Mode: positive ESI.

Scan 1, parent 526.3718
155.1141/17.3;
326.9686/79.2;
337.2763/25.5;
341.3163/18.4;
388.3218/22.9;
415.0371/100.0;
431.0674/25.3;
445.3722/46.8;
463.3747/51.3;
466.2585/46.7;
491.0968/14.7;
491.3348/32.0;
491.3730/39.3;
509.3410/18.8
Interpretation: Mass differences fit H2O + NH3 to 491.3348. No confident formula. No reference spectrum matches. Retention time: 210 s.

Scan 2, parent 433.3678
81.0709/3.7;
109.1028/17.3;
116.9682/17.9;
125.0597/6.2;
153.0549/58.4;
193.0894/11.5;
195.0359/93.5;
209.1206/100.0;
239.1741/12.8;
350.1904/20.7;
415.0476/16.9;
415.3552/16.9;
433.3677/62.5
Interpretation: Best ion formula, uncertain: C28H49O3+. Retention time: 207 s.

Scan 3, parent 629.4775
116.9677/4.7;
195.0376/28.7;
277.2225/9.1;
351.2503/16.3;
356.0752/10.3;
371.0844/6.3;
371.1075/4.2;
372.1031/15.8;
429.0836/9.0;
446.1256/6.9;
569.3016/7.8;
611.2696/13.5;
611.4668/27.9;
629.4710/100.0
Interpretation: Mass differences fit H2O to 611.4668. No confident formula. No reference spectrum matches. Retention time: 222 s.

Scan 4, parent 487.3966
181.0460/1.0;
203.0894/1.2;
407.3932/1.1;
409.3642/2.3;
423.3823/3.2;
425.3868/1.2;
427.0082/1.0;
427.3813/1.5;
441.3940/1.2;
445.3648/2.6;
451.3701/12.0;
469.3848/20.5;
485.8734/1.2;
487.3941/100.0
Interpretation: Mass differences fit H2O to 469.3848, CH2O2 + H2O to 423.3823. No confident formula. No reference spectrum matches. Retention time: 207 s.

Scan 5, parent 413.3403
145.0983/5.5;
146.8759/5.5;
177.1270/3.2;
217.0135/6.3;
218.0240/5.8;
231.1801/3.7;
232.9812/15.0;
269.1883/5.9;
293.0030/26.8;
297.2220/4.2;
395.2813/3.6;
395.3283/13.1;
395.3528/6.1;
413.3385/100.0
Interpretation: Best ion formula, uncertain: C28H45O2+. Retention time: 206 s.

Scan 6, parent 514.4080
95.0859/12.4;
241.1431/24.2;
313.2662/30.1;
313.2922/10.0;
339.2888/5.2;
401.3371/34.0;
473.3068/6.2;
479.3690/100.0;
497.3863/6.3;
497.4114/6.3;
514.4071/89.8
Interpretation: Mass differences fit H2O + NH3 to 479.3690. By mass alone: 95.0859 C7H11+. No confident formula. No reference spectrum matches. Retention time: 221 s.

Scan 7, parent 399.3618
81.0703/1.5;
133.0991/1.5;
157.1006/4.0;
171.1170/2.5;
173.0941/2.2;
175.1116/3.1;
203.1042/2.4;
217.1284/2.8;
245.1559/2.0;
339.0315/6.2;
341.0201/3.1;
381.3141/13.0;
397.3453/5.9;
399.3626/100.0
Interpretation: By mass alone: 171.1170 C13H15+, 81.0703 C6H9+. No confident formula. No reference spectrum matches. Retention time: 208 s.

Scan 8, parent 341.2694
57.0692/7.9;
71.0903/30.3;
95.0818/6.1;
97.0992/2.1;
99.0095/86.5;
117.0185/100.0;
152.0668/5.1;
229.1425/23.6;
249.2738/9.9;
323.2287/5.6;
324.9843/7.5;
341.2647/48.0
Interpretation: Best ion formula, uncertain: C20H37O4+. This spectrum alone may not be enough to confirm it. Retention time: 206 s.
Peak formulas, by exact mass: 57.0692 = C4H9+; 117.0185 = C4H5O4+; 229.1425 = C12H21O4+ loss of C8H16
Ranked candidates for C20H36O4 [M+H]+: Bis(2-ethylhexyl), CCCCC(CC)COC(=O)C=CC(=O)OCC(CC)CCCC 36%; something else 64%

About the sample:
Organism or sample type: Rattus norvegicus
Study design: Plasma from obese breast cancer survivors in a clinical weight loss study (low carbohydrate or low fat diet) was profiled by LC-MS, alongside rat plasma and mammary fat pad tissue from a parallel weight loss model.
Material: mammary gland fat pad
Method: QTOF positive mode
Data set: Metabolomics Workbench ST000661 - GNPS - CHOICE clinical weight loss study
